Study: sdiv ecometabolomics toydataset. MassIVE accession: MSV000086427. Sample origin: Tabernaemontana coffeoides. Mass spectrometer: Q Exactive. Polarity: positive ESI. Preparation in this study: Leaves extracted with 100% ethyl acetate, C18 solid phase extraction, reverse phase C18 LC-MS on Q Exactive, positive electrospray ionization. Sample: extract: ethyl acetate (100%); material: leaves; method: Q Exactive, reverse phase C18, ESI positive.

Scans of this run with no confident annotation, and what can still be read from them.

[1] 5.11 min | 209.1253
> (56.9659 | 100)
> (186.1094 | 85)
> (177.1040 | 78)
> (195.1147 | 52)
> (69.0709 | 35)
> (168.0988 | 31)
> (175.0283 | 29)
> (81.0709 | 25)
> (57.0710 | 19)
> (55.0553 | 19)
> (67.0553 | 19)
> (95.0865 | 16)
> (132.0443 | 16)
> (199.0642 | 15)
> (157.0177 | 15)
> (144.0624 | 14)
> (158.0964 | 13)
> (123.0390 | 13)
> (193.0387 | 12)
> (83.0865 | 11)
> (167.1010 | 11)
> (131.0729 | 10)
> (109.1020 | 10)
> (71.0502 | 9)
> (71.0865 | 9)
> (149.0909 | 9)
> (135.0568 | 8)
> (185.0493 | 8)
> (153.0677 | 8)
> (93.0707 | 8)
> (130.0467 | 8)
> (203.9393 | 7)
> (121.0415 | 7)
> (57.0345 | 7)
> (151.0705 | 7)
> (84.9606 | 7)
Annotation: Small ions: 109.1020 C8H13+, 95.0865 C7H11+, 83.0865 C6H11+, 81.0709 C6H9+, 71.0865 C5H11+, 69.0709 C5H9+, 67.0553 C5H7+, 57.0710 C4H9+, 57.0345 C3H5O+, 55.0553 C4H7+. No confident formula. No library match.

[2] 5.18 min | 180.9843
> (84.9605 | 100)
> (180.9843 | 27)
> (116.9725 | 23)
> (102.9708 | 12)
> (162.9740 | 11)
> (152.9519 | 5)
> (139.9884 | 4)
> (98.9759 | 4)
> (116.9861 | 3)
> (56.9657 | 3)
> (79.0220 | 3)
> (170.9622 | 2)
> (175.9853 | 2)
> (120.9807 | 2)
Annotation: Reads as inorganic or metal-containing ion.

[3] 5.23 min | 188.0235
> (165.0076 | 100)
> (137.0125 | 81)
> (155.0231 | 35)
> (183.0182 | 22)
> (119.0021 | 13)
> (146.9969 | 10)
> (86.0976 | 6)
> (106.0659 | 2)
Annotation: Likely calcium adduct ion: CaC5H10NO4+.

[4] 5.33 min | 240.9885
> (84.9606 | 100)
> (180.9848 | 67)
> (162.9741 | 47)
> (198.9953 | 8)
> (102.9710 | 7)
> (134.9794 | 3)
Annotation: Reads as inorganic or metal-containing ion.

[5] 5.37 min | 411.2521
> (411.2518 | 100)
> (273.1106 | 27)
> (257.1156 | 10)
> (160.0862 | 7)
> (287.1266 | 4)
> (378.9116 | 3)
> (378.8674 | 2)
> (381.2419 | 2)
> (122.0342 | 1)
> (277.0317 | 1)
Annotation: Tentative composition C24H36NaO4+. Another ion of the same compound would help confirm this.
Assigned peaks: m/z 257.1156 C14H18NaO3+; m/z 273.1106 C14H18NaO4+; m/z 381.2419 C23H34NaO3+; m/z 411.2518 C24H36NaO4+ precursor

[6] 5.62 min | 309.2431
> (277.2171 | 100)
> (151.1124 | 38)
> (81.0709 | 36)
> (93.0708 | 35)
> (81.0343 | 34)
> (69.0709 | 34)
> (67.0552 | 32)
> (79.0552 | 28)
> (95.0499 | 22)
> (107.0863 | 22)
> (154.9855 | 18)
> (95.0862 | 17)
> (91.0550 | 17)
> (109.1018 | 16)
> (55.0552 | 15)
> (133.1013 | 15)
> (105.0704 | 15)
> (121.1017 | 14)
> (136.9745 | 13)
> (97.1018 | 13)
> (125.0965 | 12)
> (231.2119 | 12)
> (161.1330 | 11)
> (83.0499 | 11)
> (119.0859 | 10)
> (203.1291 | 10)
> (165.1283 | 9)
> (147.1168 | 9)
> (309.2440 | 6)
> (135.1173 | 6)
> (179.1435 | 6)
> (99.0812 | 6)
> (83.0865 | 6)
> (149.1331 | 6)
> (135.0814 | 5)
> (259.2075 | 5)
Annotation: Likely the lipid FA 18:3;O methyl ester (C19H32O3, [M+H]+).
Assigned peaks: m/z 55.0552 C4H7+; m/z 67.0552 C5H7+; m/z 69.0709 C5H9+; m/z 79.0552 C6H7+; m/z 81.0343 C5H5O+; m/z 81.0709 C6H9+; m/z 83.0499 C5H7O+; m/z 83.0865 C6H11+; m/z 91.0550 C7H7+; m/z 93.0708 C7H9+; m/z 95.0499 C6H7O+; m/z 95.0862 C7H11+; m/z 97.1018 C7H13+; m/z 99.0812 C6H11O+; m/z 105.0704 C8H9+; m/z 107.0863 C8H11+; m/z 109.1018 C8H13+; m/z 119.0859 C9H11+; m/z 121.1017 C9H13+; m/z 125.0965 C8H13O+; m/z 133.1013 C10H13+; m/z 135.0814 C9H11O+; m/z 135.1173 C10H15+; m/z 147.1168 C11H15+; m/z 149.1331 C11H17+; m/z 151.1124 C10H15O+; m/z 161.1330 C12H17+; m/z 165.1283 C11H17O+; m/z 179.1435 C12H19O+; m/z 231.2119 C17H27+; m/z 259.2075 C18H27O+; m/z 277.2171 C18H29O2+; m/z 309.2440 C19H33O3+ precursor

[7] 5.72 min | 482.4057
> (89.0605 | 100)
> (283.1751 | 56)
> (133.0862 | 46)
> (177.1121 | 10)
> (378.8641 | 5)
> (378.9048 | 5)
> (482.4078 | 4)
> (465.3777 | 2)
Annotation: Tentatively CCCCCCCCCCCCCOCCOCCOCCOCCOCCOCCO or a related isomer (C25H52O7, [M+NH4]+). Class: Organooxygen compounds.
Possible structures for C25H52O7 [M+NH4]+ (probability): CCCCCCCCCCCCCOCCOCCOCCOCCOCCOCCO (0.31); not listed (0.69)
Assigned peaks: m/z 283.1751 C12H27O7+; m/z 482.4078 C25H56NO7+ precursor

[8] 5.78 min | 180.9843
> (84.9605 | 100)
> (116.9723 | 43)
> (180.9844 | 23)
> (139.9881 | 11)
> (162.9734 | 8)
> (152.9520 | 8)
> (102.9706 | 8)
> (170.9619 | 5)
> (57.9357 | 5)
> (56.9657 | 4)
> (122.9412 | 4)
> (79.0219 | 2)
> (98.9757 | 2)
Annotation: Reads as inorganic or metal-containing ion.

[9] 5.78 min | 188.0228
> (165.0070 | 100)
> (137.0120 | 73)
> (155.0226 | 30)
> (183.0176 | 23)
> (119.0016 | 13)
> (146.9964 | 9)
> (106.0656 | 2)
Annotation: Likely calcium adduct ion: CaC5H10NO4+.

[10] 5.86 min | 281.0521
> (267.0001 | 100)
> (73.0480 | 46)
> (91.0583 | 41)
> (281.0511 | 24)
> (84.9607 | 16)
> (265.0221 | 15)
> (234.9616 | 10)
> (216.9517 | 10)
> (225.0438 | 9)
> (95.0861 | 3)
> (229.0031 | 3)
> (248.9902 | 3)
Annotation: Reads as siloxane background ion.

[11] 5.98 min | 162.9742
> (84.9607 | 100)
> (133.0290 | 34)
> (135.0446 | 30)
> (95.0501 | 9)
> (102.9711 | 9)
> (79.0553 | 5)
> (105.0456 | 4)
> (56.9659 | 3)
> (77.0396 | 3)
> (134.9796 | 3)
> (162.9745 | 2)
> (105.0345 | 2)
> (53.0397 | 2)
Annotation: Likely calcium adduct ion: CaC3H7O3S+.

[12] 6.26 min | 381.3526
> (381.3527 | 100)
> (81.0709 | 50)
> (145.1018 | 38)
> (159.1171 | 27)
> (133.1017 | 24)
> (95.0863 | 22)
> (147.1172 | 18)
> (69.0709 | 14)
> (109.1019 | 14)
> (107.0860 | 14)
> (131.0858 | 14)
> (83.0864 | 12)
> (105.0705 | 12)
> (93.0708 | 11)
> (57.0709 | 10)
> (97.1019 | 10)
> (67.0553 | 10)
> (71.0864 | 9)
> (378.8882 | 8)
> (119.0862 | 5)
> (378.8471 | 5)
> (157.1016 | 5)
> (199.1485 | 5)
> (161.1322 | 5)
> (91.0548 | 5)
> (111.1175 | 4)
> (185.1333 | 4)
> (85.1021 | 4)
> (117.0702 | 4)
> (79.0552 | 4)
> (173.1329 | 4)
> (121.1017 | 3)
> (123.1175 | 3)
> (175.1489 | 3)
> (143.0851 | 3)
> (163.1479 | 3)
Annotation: Ion C28H45+, likely [M+H-2H2O]+ of C28H48O2; structure open. Class: Steroids and steroid derivatives.
Possible structures for C28H48O2 [M+H-2H2O]+ (probability): CC(C)C(C)CCC(C)C1CCC2C3C(O)C=C4CC(O)CCC4(C)C3CCC12C (0.10); not listed (0.90)
Assigned peaks: m/z 57.0709 C4H9+; m/z 67.0553 C5H7+; m/z 69.0709 C5H9+; m/z 71.0864 C5H11+; m/z 79.0552 C6H7+; m/z 81.0709 C6H9+; m/z 83.0864 C6H11+; m/z 85.1021 C6H13+; m/z 91.0548 C7H7+; m/z 93.0708 C7H9+; m/z 95.0863 C7H11+; m/z 97.1019 C7H13+; m/z 105.0705 C8H9+; m/z 107.0860 C8H11+; m/z 109.1019 C8H13+; m/z 111.1175 C8H15+; m/z 117.0702 C9H9+; m/z 119.0862 C9H11+; m/z 121.1017 C9H13+; m/z 123.1175 C9H15+; m/z 131.0858 C10H11+; m/z 133.1017 C10H13+; m/z 143.0851 C11H11+; m/z 145.1018 C11H13+; m/z 147.1172 C11H15+; m/z 157.1016 C12H13+; m/z 159.1171 C12H15+; m/z 161.1322 C12H17+; m/z 163.1479 C12H19+; m/z 173.1329 C13H17+; m/z 175.1489 C13H19+; m/z 185.1333 C14H17+; m/z 199.1485 C15H19+; m/z 381.3527 C28H45+ precursor

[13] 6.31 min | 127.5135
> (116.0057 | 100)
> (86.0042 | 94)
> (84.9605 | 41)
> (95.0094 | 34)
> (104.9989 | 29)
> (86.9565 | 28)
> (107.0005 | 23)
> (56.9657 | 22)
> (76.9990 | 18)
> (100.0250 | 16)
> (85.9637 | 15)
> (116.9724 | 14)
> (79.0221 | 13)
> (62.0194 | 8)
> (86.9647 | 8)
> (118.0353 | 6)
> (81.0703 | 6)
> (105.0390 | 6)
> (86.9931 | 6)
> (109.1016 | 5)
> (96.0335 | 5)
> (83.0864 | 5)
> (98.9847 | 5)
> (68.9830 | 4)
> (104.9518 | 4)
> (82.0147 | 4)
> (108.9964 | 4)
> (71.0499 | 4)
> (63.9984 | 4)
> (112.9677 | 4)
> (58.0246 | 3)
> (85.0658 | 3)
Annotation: No confident formula. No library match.

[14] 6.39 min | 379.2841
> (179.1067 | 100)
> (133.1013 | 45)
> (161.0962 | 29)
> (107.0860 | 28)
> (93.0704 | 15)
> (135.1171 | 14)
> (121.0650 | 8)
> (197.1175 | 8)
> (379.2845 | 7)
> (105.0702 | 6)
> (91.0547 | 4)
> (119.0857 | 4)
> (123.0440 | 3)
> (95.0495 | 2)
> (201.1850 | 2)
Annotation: Ion C23H39O4+, likely [M+H]+ of C23H38O4; structure open.
Possible structures for C23H38O4 [M+H]+ (probability): CCCCCCCCCCCC(=O)OC1CC(C)(C)C2=CC(=O)OC2(C)C1 (in silico) (0.19); not listed (0.81)
Assigned peaks: m/z 91.0547 C7H7+; m/z 93.0704 C7H9+; m/z 105.0702 C8H9+; m/z 107.0860 C8H11+; m/z 121.0650 C8H9O+; m/z 133.1013 C10H13+; m/z 135.1171 C10H15+; m/z 161.0962 C11H13O+; m/z 179.1067 C11H15O2+; m/z 197.1175 C11H17O3+; m/z 379.2845 C23H39O4+ precursor

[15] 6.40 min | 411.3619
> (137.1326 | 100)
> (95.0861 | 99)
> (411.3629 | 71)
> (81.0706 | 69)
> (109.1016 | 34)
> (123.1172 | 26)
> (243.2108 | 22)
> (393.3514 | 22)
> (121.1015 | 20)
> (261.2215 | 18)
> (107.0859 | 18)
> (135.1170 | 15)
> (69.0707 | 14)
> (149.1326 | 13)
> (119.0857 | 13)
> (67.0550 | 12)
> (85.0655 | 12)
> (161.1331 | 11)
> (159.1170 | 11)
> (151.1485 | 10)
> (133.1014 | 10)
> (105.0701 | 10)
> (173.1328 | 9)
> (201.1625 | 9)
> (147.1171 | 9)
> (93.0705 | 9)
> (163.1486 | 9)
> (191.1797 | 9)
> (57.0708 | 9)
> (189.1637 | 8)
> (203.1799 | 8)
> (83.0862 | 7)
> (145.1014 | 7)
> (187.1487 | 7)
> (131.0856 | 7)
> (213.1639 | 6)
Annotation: Ion C29H47O+, likely [M+H]+ of C29H46O; structure open. Class: Steroids and steroid derivatives.
Assigned peaks: m/z 57.0708 C4H9+; m/z 67.0550 C5H7+; m/z 69.0707 C5H9+; m/z 81.0706 C6H9+; m/z 83.0862 C6H11+; m/z 85.0655 C5H9O+; m/z 93.0705 C7H9+; m/z 95.0861 C7H11+; m/z 105.0701 C8H9+; m/z 107.0859 C8H11+; m/z 109.1016 C8H13+; m/z 119.0857 C9H11+; m/z 121.1015 C9H13+; m/z 123.1172 C9H15+; m/z 131.0856 C10H11+; m/z 133.1014 C10H13+; m/z 135.1170 C10H15+; m/z 137.1326 C10H17+; m/z 145.1014 C11H13+; m/z 147.1171 C11H15+; m/z 149.1326 C11H17+; m/z 151.1485 C11H19+; m/z 159.1170 C12H15+; m/z 161.1331 C12H17+; m/z 163.1486 C12H19+; m/z 173.1328 C13H17+; m/z 187.1487 C14H19+; m/z 189.1637 C14H21+; m/z 191.1797 C14H23+; m/z 203.1799 C15H23+; m/z 213.1639 C16H21+; m/z 243.2108 C18H27+; m/z 261.2215 C18H29O+; m/z 393.3514 C29H45+; m/z 411.3629 C29H47O+ precursor
